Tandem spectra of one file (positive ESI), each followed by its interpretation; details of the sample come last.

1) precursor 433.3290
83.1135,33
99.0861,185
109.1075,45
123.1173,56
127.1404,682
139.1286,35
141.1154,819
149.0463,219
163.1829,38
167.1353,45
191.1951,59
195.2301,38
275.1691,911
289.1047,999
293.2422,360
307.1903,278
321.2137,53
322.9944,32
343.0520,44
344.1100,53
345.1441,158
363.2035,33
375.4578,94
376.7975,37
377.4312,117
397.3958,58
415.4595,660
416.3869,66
Ion formula probably C27H45O4+. Some main peaks are unassigned, so the spectrum may be mixed. Elutes at 51.7 min.

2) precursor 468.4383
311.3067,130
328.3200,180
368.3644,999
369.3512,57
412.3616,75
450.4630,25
Tentatively CCCCCCCCCCCCCCCCCC(=O)OCCN1C(C)(C)CC(O)CC1(C)C or a related isomer (C29H57NO3, [M+H]+). A better scan would help confirm this. (p = 0.69). Elutes at 52.7 min.
Candidates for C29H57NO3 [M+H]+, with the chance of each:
0.69 CCCCCCCCCCCCCCCCCC(=O)OCCN1C(C)(C)CC(O)CC1(C)C
0.31 not listed
Annotated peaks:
328.3200 = C20H42NO2+ loss of C9H16O
369.3512 = C27H45+ loss of C2H13NO3

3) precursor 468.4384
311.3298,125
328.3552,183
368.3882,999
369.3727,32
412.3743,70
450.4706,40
Tentatively CCCCCCCCCCCCCCCCCC(=O)OCCN1C(C)(C)CC(O)CC1(C)C or a related isomer (C29H57NO3, [M+H]+). A better scan would help confirm this. (p = 0.69). Elutes at 51.8 min.
Candidates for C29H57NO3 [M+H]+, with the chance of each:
0.69 CCCCCCCCCCCCCCCCCC(=O)OCCN1C(C)(C)CC(O)CC1(C)C
0.31 not listed
Annotated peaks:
311.3298 = C21H43O+ loss of C8H15NO2
328.3552 = C21H46NO+ loss of C8H12O2
368.3882 = C24H50NO+ loss of C5H8O2

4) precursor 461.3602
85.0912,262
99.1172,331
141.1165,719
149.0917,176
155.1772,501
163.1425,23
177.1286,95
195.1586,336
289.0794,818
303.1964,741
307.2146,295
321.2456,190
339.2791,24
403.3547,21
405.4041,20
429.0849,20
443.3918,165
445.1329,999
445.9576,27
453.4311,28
Ion formula probably C29H49O4+. A better scan would help confirm this. Some main peaks are unassigned, so the spectrum may be mixed. Elutes at 51.6 min.

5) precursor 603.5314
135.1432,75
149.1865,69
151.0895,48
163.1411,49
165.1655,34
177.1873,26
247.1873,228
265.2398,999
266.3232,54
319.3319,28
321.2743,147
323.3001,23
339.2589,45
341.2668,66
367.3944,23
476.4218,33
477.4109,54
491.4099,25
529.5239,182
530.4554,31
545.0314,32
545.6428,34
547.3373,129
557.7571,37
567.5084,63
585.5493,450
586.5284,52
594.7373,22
Ion formula probably C39H71O4+. Elutes at 51.2 min.

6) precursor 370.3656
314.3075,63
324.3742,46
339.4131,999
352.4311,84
Ion formula probably C23H48NO2+. Elutes at 51.9 min.

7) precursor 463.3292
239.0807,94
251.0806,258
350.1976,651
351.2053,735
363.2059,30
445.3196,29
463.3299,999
Tentatively 1,4-bis(octylamino)anthracene-9,10-dione, CCCCCCCCNc1ccc(NCCCCCCCC)c2c1C(=O)c1ccccc1C2=O or a related isomer (C30H42N2O2, [M+H]+). Likely class: Anthracenes. (p = 0.52). Elutes at 52.6 min.
Candidates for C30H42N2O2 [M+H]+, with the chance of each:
0.26 1,4-bis(octylamino)anthracene-9,10-dione, CCCCCCCCNc1ccc(NCCCCCCCC)c2c1C(=O)c1ccccc1C2=O
0.26 1,4-bis(2-ethylhexylamino)anthracene-9,10-dione, CCCCC(CC)CNc1ccc(NCC(CC)CCCC)c2c1C(=O)c1ccccc1C2=O
0.48 not listed
Annotated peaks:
239.0807 = C14H11N2O2+
251.0806 = C15H11N2O2+
350.1976 = C22H26N2O2+•
351.2053 = C22H27N2O2+ loss of C8H16
363.2059 = C23H27N2O2+ loss of C7H16
463.3299 = C30H43N2O2+ precursor

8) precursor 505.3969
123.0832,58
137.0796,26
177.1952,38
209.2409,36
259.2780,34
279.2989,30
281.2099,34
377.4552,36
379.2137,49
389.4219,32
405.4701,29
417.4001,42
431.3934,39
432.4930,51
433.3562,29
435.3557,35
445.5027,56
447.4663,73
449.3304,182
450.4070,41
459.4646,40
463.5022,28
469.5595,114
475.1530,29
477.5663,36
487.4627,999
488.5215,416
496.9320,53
Ion formula probably C30H53N2O4+. A better scan would help confirm this. Elutes at 51.8 min.

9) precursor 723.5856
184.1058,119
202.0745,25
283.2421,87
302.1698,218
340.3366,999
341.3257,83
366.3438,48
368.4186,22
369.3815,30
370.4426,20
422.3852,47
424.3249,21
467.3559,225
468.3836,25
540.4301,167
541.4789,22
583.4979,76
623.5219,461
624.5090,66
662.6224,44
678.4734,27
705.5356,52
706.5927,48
Ion formula probably C42H79N2O7+. A better scan would help confirm this. Elutes at 52.0 min.

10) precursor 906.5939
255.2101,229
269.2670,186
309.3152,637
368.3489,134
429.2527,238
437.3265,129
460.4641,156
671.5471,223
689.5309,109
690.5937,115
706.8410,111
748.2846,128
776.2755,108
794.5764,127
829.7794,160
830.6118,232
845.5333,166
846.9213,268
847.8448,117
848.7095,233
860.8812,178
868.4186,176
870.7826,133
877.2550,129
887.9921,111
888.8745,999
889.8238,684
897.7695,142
Ion formula probably C47H87NO13P+. What was isolated is the M+2 isotope of that ion. Elutes at 51.6 min.

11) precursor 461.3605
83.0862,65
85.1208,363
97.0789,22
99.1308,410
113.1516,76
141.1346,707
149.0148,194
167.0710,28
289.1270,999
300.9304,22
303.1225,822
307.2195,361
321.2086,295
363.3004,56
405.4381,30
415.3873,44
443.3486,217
Composition C29H49O4+; not identified further. A better scan would help confirm this. Some main peaks are unassigned, so the spectrum may be mixed. Elutes at 52.6 min.

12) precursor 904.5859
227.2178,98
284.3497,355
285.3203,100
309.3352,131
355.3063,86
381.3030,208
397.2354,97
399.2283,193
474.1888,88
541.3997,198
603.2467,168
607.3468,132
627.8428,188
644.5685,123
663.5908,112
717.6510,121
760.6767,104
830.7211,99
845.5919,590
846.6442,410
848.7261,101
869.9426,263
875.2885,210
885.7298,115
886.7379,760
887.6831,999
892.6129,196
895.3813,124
Ion formula probably C47H87NO13P+. Some main peaks are unassigned, so the spectrum may be mixed. Elutes at 51.5 min.

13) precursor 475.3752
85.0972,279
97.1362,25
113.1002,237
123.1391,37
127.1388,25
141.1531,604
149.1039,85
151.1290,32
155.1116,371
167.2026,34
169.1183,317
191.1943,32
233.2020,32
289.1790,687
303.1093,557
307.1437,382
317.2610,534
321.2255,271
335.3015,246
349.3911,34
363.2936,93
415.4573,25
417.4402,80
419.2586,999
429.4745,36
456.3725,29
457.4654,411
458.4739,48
Ion formula probably C30H51O4+. A better scan would help confirm this. Some main peaks are unassigned, so the spectrum may be mixed. Elutes at 51.3 min.

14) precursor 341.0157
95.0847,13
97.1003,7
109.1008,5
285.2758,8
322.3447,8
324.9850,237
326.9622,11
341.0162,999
By mass alone: 95.0847 C7H11+. Ranked ion formulas (unconfirmed): C14H14ClN2O2S2+ (score 0.26, explains 73%); C10H13O11S+ (score 0.12, explains 73%). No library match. Elutes at 50.8 min.

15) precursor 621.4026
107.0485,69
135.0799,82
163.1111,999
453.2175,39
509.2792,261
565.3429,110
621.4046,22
By mass alone: 163.1111 C11H15O+, 135.0799 C9H11O+, 107.0485 C7H7O+. Formula: undetermined. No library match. Elutes at 51.6 min.

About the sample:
Sample origin: Homo sapiens
Acquired on: LTQ Orbitrap Velos
Treatment: icMERS-CoV infection
Material: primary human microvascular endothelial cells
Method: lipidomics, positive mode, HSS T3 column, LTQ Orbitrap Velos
Time: 36 h
Extract: MPLEx chloroform phase (lipids)
Project: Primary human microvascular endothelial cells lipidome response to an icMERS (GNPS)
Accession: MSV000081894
